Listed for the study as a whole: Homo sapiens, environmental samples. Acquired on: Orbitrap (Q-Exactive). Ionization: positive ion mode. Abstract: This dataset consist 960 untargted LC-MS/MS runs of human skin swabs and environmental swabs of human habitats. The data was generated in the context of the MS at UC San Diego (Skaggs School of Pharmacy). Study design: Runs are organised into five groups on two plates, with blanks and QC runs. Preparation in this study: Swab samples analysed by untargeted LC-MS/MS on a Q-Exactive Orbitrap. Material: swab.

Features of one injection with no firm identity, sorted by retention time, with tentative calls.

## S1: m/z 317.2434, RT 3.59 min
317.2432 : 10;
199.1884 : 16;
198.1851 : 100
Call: Likely 2-[2-(decanoylamino)ethyl-(2-hydroxyethyl)amino]acetic acid, CCCCCCCCCC(=O)NCCN(CCO)CC(=O)O (C16H32N2O4, [M+H]+). Estimated probability 0.77.
Assigned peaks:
198.1851 = C12H24NO+
317.2432 = precursor
Ranked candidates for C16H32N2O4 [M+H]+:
2-[2-(decanoylamino)ethyl-(2-hydroxyethyl)amino]acetic acid, CCCCCCCCCC(=O)NCCN(CCO)CC(=O)O 0.77
something else 0.23

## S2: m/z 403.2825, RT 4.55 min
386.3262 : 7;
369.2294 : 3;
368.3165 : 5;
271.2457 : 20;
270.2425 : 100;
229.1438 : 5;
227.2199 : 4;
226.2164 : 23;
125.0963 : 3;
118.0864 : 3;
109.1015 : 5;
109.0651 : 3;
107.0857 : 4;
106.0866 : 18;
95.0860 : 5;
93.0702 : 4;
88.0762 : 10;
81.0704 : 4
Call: Low-mass fragments fit 109.1015 C8H13+, 106.0866 C4H12NO2+, 88.0762 C4H10NO+. No confident formula. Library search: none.

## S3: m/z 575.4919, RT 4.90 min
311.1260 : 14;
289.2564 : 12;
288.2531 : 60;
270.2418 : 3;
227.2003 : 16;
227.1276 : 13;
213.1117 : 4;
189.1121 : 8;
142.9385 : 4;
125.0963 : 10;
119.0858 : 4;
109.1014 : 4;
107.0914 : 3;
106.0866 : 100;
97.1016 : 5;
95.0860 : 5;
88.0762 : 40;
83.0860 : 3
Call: Low-mass fragments fit 125.0963 C8H13O+, 106.0866 C4H12NO2+, 97.1016 C7H13+, 88.0762 C4H10NO+. No confident formula. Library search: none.

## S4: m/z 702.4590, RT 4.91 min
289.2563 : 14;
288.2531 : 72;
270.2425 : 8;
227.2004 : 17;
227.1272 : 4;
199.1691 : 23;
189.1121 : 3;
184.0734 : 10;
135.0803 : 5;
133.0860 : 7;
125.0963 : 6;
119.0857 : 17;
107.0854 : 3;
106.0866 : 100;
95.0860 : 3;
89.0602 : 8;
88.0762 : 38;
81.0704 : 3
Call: Low-mass fragments fit 133.0860 C6H13O3+, 125.0963 C8H13O+, 119.0857 C9H11+, 106.0866 C4H12NO2+, 89.0602 C4H9O2+, 88.0762 C4H10NO+. Tentative formulas, best first: C40H64NO9+ (score 0.38, explains 92%). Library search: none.

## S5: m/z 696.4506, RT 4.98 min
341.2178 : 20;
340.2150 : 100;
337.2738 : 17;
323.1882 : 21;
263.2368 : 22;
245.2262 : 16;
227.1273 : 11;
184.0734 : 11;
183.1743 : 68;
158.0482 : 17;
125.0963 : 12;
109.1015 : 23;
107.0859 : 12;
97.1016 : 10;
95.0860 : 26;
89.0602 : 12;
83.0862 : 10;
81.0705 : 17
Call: Low-mass fragments fit 125.0963 C8H13O+, 109.1015 C8H13+, 107.0859 C8H11+, 97.1016 C7H13+, 95.0860 C7H11+, 89.0602 C4H9O2+, 83.0862 C6H11+, 81.0705 C6H9+. No confident formula. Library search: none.

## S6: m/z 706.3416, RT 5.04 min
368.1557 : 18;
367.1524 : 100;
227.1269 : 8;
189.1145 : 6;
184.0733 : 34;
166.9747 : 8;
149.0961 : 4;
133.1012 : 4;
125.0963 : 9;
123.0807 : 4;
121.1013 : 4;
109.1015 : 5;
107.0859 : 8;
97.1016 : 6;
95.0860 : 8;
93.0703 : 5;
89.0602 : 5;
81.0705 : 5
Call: Low-mass fragments fit 125.0963 C8H13O+, 107.0859 C8H11+, 97.1016 C7H13+, 95.0860 C7H11+, 81.0705 C6H9+. Tentative formulas, best first: C29H57NO16P+ (score 0.24, explains 100%). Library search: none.

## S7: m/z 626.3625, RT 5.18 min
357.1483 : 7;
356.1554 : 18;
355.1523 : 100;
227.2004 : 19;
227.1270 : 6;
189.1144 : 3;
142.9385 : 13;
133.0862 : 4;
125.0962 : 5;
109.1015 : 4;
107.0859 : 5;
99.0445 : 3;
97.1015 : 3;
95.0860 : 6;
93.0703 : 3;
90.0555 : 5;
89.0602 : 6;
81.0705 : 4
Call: Low-mass fragments fit 125.0962 C8H13O+, 95.0860 C7H11+, 89.0602 C4H9O2+. No confident formula. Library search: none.

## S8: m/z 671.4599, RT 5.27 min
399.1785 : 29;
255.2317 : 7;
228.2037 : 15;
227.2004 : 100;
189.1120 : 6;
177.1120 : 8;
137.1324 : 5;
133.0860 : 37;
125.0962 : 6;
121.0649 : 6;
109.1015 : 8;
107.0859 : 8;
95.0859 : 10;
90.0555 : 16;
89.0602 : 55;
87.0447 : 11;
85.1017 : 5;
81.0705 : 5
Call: Tentative composition C33H67O13+. Estimated probability 0.50.
Assigned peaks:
81.0705 = C6H9+
85.1017 = C6H13+
87.0447 = C4H7O2+
89.0602 = C4H9O2+
95.0859 = C7H11+
107.0859 = C8H11+
109.1015 = C8H13+
121.0649 = C8H9O+
125.0962 = C8H13O+
133.0860 = C6H13O3+
137.1324 = C10H17+
177.1120 = C8H17O4+
189.1120 = C9H17O4+
227.2004 = C14H27O2+
255.2317 = C16H31O2+

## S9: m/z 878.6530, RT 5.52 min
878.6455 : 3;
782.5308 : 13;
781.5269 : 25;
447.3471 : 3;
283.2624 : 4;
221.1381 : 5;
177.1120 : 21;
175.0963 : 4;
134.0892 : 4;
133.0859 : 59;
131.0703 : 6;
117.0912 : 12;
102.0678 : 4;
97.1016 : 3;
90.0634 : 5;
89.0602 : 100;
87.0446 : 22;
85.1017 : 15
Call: Low-mass fragments fit 133.0859 C6H13O3+, 131.0703 C6H11O3+, 117.0912 C6H13O2+, 89.0602 C4H9O2+, 87.0446 C4H7O2+, 85.1017 C6H13+. No confident formula. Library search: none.

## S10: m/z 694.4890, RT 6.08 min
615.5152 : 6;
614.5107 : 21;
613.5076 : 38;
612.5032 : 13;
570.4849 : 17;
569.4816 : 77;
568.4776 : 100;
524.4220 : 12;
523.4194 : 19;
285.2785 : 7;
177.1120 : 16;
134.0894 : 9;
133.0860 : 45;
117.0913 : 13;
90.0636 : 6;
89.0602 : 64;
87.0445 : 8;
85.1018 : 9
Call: Tentative composition C39H68NO9+. Estimated probability 0.69.
Assigned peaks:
85.1018 = C6H13+
87.0445 = C4H7O2+
117.0913 = C6H13O2+
285.2785 = C18H37O2+
523.4194 = C28H59O8+
524.4220 = C35H56O3+•
569.4816 = C37H63NO3+•

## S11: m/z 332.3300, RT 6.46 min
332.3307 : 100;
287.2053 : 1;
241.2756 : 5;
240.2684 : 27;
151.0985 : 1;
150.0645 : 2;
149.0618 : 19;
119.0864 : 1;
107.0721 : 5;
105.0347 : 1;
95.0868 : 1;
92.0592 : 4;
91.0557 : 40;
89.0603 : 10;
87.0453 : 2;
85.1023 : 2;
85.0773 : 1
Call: Tentative composition C23H42N+. This scan alone may not settle the call.

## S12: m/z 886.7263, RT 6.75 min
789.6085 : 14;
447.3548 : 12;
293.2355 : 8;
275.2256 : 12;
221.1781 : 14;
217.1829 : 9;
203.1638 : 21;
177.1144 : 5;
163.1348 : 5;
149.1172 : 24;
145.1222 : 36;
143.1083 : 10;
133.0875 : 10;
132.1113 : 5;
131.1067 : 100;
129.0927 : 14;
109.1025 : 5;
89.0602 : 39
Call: Tentative composition C53H101KNO6+. Another ion of the same compound would help confirm this. Estimated probability 0.53.
Assigned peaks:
131.1067 = C7H15O2+
145.1222 = C8H17O2+
149.1172 = C7H17O3+
203.1638 = C11H23O3+
221.1781 = C14H23NO+•
275.2256 = C18H29NO+•
